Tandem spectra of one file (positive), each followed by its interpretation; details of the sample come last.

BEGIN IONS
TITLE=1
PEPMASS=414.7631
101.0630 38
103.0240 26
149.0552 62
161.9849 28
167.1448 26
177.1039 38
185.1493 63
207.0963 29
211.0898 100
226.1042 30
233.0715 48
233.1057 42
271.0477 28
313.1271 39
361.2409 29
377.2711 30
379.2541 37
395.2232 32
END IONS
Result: Fragments with one fitting formula: 167.1448 C11H19O+. tR 3.3 min.

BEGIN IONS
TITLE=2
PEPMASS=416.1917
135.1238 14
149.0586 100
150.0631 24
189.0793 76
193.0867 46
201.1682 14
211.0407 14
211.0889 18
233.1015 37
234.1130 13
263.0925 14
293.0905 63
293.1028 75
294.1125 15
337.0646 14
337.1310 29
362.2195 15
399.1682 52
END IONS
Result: Mass differences fit NH3 to 399.1682. tR 4.0 min.

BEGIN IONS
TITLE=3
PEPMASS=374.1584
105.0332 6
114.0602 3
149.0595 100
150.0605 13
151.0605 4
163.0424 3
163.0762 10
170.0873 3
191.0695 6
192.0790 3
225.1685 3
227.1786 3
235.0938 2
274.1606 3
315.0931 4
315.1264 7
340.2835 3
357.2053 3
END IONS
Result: Tentative composition C20H24NO6+. Confidence 0.79. tR 5.4 min.
Peak formulas, by exact mass: m/z 105.0332 C7H5O+; m/z 149.0595 C9H9O2+; m/z 151.0605 C5H11O5+; m/z 163.0762 C10H11O2+; m/z 191.0695 C11H11O3+; m/z 315.1264 C18H19O5+ loss of C2H5NO

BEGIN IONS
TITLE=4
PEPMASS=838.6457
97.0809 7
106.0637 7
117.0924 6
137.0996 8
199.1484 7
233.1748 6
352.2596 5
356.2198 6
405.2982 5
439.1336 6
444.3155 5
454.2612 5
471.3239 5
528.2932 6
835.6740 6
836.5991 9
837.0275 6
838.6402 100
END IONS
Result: Tentative composition C46H89NNaO10+. This ion alone may not settle the call. Confidence 0.68. tR 9.8 min.
Peak formulas, by exact mass: m/z 117.0924 C6H13O2+; m/z 199.1484 C15H19+; m/z 233.1748 C12H25O4+; m/z 444.3155 C27H42NO4+; m/z 838.6402 C46H89NNaO10+ (precursor)

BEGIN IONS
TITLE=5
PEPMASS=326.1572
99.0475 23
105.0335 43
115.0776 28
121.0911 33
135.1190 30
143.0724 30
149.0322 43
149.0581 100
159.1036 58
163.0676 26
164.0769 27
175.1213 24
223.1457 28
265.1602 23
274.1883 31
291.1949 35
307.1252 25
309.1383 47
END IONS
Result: Tentative composition C16H24NO6+. This ion alone may not settle the call. Some main peaks are unassigned, so the spectrum may be mixed. tR 4.3 min.

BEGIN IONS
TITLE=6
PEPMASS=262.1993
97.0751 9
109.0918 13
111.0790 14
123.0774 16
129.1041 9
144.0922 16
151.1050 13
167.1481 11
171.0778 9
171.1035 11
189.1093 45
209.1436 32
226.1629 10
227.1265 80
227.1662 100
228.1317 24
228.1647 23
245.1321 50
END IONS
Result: Ion formula C13H28NO4+; adduct and structure open. A better scan would help confirm this. Some main peaks are unassigned, so the spectrum may be mixed. tR 3.0 min.

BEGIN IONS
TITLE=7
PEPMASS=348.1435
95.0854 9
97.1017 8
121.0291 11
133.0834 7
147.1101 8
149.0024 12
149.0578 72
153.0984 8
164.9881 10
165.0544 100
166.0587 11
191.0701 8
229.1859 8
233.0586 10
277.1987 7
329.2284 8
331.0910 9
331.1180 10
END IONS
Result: Tentative composition C18H22NO6+. Confidence 0.59. tR 5.6 min.
Peak formulas, by exact mass: m/z 95.0854 C7H11+; m/z 97.1017 C7H13+; m/z 121.0291 C7H5O2+; m/z 165.0544 C9H9O3+; m/z 191.0701 C11H11O3+; m/z 233.0586 C16H9O2+; m/z 331.1180 C18H19O6+ loss of NH3

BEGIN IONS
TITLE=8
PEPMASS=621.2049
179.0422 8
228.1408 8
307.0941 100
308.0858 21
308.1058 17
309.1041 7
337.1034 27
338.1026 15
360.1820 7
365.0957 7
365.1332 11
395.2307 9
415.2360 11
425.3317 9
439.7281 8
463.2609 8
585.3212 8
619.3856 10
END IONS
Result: Tentative formulas, best first: C30H34N2NaO11+ 0.08. tR 5.0 min.

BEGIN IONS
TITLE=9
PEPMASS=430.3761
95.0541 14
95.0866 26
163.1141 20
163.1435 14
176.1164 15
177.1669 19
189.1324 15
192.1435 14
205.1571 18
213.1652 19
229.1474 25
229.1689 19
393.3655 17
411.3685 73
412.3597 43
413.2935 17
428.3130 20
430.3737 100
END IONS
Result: Tentative composition C29H49O2+. What was isolated is the M+1 isotope of that ion. tR 7.4 min.

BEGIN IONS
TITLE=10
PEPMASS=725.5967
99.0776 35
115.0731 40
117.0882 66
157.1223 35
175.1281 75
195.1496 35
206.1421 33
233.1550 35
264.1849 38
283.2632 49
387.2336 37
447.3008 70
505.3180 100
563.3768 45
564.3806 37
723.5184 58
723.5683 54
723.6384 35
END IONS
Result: Not annotated. tR 9.5 min.

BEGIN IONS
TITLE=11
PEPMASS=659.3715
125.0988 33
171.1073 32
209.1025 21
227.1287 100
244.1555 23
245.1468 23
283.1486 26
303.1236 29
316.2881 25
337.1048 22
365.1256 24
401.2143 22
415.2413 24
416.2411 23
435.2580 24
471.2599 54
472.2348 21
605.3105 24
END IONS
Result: Unknown. tR 5.1 min.

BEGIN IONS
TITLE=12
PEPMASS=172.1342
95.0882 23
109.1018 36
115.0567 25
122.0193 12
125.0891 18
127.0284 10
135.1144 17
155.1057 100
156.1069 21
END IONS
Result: Likely formula C9H14O2 ([M+NH4]+, ion C9H18NO2+). A better scan would help confirm this. Confidence 0.84. tR 4.3 min.
Peak formulas, by exact mass: m/z 109.1018 C8H13+ loss of CH5NO2; m/z 155.1057 C9H15O2+ loss of NH3

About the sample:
Organism: Homo sapiens
MS platform: maXis
This injection: method: reverse phase C18, positive ESI, maXis II; material: skin swab; treatment: decomposition of donor body outdoors; extract: 80% methanol; clinical group: deceased
Data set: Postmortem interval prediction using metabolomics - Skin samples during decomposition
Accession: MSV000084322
